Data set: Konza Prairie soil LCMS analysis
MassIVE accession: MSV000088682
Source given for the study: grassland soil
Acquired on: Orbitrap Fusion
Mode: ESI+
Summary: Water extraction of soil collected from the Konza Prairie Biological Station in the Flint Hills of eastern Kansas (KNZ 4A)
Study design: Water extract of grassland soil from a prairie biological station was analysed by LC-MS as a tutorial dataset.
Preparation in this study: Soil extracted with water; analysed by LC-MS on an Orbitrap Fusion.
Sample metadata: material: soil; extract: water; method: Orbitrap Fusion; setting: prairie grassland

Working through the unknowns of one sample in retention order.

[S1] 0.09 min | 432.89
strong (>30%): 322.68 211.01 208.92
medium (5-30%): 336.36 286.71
Likely inorganic or metal-containing ion. Confidence 0.65.

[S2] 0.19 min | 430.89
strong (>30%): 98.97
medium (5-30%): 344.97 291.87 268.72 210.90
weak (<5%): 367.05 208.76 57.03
Likely inorganic or metal-containing ion. Confidence 0.65.

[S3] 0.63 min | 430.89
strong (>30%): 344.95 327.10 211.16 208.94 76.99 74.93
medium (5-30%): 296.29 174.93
Likely inorganic or metal-containing ion. Confidence 0.65.

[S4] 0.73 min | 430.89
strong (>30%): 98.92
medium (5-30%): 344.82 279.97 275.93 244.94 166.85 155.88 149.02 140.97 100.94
Likely inorganic or metal-containing ion. Confidence 0.65.

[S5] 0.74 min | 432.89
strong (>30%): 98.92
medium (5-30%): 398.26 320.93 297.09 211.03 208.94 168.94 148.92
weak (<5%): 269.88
Likely inorganic or metal-containing ion. Confidence 0.65.

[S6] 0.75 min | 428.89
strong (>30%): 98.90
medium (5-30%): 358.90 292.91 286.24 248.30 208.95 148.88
Likely inorganic or metal-containing ion. Confidence 0.65.

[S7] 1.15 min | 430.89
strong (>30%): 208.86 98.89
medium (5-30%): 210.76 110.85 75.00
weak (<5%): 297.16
Likely inorganic or metal-containing ion. Confidence 0.65.

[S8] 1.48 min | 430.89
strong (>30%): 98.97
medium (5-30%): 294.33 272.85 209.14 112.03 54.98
Likely inorganic or metal-containing ion. Confidence 0.65.
